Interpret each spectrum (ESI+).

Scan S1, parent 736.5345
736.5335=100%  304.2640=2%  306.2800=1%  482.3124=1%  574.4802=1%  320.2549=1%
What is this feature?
Ion C40H75NNaO9+, likely [M+Na]+ of C40H75NO9; structure open. This scan alone may not settle the call. (p = 0.74). Retention 600 s.
Peak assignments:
- 736.5335: C40H75NNaO9+ (precursor)
- 574.4802: C34H65NNaO4+
- 482.3124: C26H44NO7+
- 320.2549: C18H35NNaO2+
- 306.2800: C20H36NO+
- 304.2640: C20H34NO+

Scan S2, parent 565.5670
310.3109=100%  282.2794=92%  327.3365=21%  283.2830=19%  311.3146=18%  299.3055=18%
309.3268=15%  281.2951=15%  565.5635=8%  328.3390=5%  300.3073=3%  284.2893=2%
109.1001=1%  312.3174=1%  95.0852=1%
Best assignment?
Tentatively N-[2-(hexadecanoylamino)ethyl]octadecanamide, CCCCCCCCCCCCCCCCCC(=O)NCCNC(=O)CCCCCCCCCCCCCCC or a related isomer (C36H72N2O2, [M+H]+). Class: Fatty Acyls. (p = 0.52). Retention 602 s.
Chance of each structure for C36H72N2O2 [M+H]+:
- N-[2-(hexadecanoylamino)ethyl]octadecanamide, CCCCCCCCCCCCCCCCCC(=O)NCCNC(=O)CCCCCCCCCCCCCCC (0.43)
- something else (0.57)
Peak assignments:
- 565.5635: C36H73N2O2+ (precursor)
- 327.3365: C20H43N2O+
- 310.3109: C20H40NO+
- 309.3268: C20H41N2+
- 299.3055: C18H39N2O+
- 282.2794: C18H36NO+
- 281.2951: C18H37N2+

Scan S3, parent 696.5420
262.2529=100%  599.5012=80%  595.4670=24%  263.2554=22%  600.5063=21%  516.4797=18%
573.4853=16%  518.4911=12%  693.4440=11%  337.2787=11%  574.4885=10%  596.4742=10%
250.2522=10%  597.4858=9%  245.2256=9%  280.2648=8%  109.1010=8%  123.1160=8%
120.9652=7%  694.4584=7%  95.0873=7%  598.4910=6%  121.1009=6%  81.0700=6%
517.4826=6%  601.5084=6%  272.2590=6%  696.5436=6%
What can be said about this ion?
A weak lead: HexCer 34:3;O2, C40H73NO8, [M+H]+. (p = 0.61). Retention 603 s.
Peak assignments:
- 696.5436: C40H74NO8+ (precursor)
- 599.5012: C39H67O4+ loss of CH7NO4
- 597.4858: C39H65O4+ loss of CH9NO4
- 573.4853: C37H65O4+
- 518.4911: C34H64NO2+
- 272.2590: C16H34NO2+
- 262.2529: C18H32N+
- 250.2522: C17H32N+
- 245.2256: C18H29+
- 123.1160: C9H15+
- 121.1009: C9H13+
- 109.1010: C8H13+
- 81.0700: C6H9+

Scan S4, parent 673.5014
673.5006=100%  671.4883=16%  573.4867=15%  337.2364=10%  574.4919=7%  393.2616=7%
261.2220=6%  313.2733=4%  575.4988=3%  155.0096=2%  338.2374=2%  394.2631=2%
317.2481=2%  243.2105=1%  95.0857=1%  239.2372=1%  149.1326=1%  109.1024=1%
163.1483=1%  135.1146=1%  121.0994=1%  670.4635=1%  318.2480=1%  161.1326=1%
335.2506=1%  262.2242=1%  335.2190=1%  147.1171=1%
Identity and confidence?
Best ion formula, uncertain: C39H70NaO7+. This scan alone may not settle the call. (p = 0.69). Retention 607 s.
Peak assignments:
- 673.5006: C39H70NaO7+ (precursor)
- 575.4988: C35H68NaO4+ loss of C4H2O3
- 337.2364: C20H33O4+
- 335.2190: C18H32NaO4+
- 317.2481: C21H33O2+
- 313.2733: C19H37O3+
- 261.2220: C18H29O+
- 243.2105: C18H27+
- 239.2372: C16H31O+
- 163.1483: C12H19+
- 161.1326: C12H17+
- 149.1326: C11H17+
- 147.1171: C11H15+
- 95.0857: C7H11+

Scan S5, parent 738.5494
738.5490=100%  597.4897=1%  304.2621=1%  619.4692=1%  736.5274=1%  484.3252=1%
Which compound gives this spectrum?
Best ion formula, uncertain: C40H77NNaO9+. Another ion of the same compound would help confirm this. (p = 0.78). Retention 608 s.
Peak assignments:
- 738.5490: C40H77NNaO9+ (precursor)
- 597.4897: C39H65O4+

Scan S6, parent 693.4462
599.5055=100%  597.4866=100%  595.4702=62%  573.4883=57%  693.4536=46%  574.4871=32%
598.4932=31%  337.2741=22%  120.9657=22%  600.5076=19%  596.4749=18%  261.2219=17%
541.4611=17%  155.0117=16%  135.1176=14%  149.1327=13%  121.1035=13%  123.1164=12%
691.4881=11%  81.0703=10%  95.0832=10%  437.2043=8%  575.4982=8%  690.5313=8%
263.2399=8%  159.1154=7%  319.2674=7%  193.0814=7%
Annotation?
Best ion formula, uncertain: C37H67NaO8P+. (p = 0.86). Retention 608 s.
Peak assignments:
- 693.4536: C37H67NaO8P+ (precursor)
- 598.4932: C37H67NaO4+•
- 597.4866: C37H66NaO4+ loss of HO4P
- 595.4702: C37H64NaO4+ loss of H3PO4
- 541.4611: C36H61O3+
- 437.2043: C21H35NaO6P+
- 337.2741: C21H37O3+
- 261.2219: C18H29O+
- 149.1327: C11H17+
- 135.1176: C10H15+
- 123.1164: C9H15+
- 81.0703: C6H9+

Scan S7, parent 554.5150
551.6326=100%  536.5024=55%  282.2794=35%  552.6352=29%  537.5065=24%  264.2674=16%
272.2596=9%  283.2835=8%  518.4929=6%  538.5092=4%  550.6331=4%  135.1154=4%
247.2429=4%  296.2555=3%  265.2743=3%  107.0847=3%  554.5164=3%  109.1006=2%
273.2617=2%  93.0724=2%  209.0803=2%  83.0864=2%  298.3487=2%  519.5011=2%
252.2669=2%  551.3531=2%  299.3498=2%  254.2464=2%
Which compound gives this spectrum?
Composition C34H68NO4+; not identified further. Retention 609 s.

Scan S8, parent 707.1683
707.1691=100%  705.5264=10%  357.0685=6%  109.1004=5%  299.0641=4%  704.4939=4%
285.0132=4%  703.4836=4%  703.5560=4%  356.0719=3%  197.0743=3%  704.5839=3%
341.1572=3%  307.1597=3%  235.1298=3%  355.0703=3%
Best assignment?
Likely siloxane background ion. This scan alone may not settle the call. (p = 0.93). Retention 611 s.

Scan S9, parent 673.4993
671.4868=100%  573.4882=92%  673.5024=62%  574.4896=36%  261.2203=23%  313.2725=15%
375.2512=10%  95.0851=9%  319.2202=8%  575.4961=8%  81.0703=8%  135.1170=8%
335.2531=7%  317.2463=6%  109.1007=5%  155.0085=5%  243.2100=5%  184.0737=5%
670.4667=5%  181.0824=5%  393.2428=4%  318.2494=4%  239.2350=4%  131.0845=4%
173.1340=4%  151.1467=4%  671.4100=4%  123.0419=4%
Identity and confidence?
Best ion formula, uncertain: C39H70NaO7+. This scan alone may not settle the call. Retention 611 s.

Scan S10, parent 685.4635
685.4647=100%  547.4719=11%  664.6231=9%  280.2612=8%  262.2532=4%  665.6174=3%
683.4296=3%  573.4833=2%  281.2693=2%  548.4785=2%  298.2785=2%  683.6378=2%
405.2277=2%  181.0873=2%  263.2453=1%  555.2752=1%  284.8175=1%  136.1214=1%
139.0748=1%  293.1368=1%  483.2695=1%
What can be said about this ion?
Composition C39H66NaO8+; not identified further. Another ion of the same compound would help confirm this. Retention 630 s.

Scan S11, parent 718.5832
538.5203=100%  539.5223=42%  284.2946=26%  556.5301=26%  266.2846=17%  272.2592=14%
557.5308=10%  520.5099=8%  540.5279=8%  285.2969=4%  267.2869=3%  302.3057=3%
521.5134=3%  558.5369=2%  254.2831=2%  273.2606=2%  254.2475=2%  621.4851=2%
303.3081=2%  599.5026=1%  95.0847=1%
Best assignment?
Likely the lipid HexCer 34:0;O3 (C40H79NO9, [M+H]+). (p = 0.77). Retention 634 s.
Peak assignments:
- 556.5301: C34H70NO4+
- 538.5203: C34H68NO3+
- 520.5099: C34H66NO2+
- 284.2946: C18H38NO+
- 272.2592: C16H34NO2+
- 266.2846: C18H36N+

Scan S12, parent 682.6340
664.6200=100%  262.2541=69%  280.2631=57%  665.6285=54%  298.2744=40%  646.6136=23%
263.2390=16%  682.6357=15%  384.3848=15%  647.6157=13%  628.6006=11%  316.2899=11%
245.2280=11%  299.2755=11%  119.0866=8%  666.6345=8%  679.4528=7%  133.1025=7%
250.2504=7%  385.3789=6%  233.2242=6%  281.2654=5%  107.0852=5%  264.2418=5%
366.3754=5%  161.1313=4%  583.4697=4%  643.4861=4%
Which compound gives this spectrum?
Best ion formula, uncertain: C42H84NO5+. The call may need more than this one scan. (p = 0.67). Retention 636 s.
Peak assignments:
- 682.6357: C42H84NO5+ (precursor)
- 664.6200: C42H82NO4+ loss of H2O
- 646.6136: C42H80NO3+ loss of 2 H2O
- 628.6006: C42H78NO2+ loss of 3 H2O
- 384.3848: C24H50NO2+
- 298.2744: C18H36NO2+
- 280.2631: C18H34NO+
- 161.1313: C12H17+
- 107.0852: C8H11+

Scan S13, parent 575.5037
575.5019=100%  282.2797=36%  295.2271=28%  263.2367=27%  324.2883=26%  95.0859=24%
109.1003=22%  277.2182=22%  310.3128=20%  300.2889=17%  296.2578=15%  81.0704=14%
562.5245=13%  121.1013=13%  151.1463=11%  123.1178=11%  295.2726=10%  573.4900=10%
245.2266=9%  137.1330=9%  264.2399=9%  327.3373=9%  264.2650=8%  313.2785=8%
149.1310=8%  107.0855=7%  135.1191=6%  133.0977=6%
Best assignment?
Best ion formula, uncertain: C37H67O4+. Retention 640 s.

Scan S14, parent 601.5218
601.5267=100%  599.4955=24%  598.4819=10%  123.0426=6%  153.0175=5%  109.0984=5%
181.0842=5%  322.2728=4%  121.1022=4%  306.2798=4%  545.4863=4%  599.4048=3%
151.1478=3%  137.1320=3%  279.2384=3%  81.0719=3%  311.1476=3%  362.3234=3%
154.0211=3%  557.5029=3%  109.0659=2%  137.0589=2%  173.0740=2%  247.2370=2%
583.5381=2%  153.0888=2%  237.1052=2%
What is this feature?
Fragments with one fitting formula: 151.1478 C11H19+, 137.1320 C10H17+. Retention 645 s.

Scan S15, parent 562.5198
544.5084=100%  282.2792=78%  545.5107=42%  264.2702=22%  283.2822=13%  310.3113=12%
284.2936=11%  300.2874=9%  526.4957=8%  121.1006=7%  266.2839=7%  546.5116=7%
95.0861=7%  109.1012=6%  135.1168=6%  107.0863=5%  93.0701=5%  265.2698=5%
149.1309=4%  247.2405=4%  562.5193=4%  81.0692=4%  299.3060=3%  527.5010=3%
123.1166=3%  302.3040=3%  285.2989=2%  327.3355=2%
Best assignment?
A weak lead: Cer 36:3;O2, C36H67NO3, [M+H]+. (p = 0.55). Retention 653 s.
Peak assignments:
- 562.5193: C36H68NO3+ (precursor)
- 544.5084: C36H66NO2+ loss of H2O
- 526.4957: C36H64NO+ loss of 2 H2O
- 310.3113: C20H40NO+
- 284.2936: C18H38NO+
- 282.2792: C18H36NO+
- 266.2839: C18H36N+
- 135.1168: C10H15+
- 121.1006: C9H13+
- 109.1012: C8H13+
- 107.0863: C8H11+
- 95.0861: C7H11+
- 93.0701: C7H9+

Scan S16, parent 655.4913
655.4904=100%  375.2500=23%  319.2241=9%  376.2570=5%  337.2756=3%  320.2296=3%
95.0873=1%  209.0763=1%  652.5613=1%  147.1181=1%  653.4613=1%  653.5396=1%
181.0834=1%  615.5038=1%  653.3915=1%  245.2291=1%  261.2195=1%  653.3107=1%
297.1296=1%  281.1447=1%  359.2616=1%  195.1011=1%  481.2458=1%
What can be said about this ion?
Ion C39H68NaO6+, likely [M+Na]+ of C39H68O6; structure open. This scan alone may not settle the call. (p = 0.70). Retention 656 s.
Peak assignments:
- 655.4904: C39H68NaO6+ (precursor)
- 375.2500: C21H36NaO4+
- 319.2241: C18H32NaO3+

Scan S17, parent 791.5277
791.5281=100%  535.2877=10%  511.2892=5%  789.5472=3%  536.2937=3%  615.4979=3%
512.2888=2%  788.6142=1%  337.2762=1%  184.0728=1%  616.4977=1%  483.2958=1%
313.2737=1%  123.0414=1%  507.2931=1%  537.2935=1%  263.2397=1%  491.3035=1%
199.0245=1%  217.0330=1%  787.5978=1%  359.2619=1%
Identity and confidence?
Best ion formula, uncertain: C42H77N2NaO8P+. Another ion of the same compound would help confirm this. (p = 0.56). Retention 661 s.
Peak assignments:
- 791.5281: C42H77N2NaO8P+ (precursor)
- 535.2877: C26H45N2NaO6P+
- 511.2892: C24H45N2NaO6P+
- 491.3035: C27H44N2O4P+
- 199.0245: C5H9N2NaO3P+
- 123.0414: C5H8NaO2+

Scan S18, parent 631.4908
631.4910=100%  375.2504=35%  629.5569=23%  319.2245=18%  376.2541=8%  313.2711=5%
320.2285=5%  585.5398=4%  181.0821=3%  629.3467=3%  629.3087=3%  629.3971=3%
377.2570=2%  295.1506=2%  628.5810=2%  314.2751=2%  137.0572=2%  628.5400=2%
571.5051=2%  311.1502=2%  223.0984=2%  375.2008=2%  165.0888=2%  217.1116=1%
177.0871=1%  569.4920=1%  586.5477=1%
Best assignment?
Best ion formula, uncertain: C37H68NaO6+. (p = 0.80). Retention 678 s.
Peak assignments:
- 631.4910: C37H68NaO6+ (precursor)
- 375.2504: C21H36NaO4+
- 319.2245: C18H32NaO3+
- 295.1506: C14H24NaO5+
- 165.0888: C8H14NaO2+
- 137.0572: C6H10NaO2+

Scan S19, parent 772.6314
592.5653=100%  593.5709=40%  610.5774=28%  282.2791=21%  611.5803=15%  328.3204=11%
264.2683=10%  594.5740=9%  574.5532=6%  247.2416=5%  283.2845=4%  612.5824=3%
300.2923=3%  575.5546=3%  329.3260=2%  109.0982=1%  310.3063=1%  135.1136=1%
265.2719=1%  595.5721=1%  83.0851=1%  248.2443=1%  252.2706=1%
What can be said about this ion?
Ion C44H86NO9+, likely [M+H]+ of C44H85NO9; structure open. Class: Sphingolipids. (p = 0.99). Retention 680 s.
Peak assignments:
- 610.5774: C38H76NO4+
- 592.5653: C38H74NO3+
- 574.5532: C38H72NO2+
- 328.3204: C20H42NO2+
- 282.2791: C18H36NO+
- 264.2683: C18H34N+
- 247.2416: C18H31+

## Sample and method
Source given for the study: food metagenome
Mass spectrometer: maXis
Material: food and beverage
Extract: ethanol
Method: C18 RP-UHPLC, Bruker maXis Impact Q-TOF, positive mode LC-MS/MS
Title: Global Foodomics dataset 3500
Keywords: food
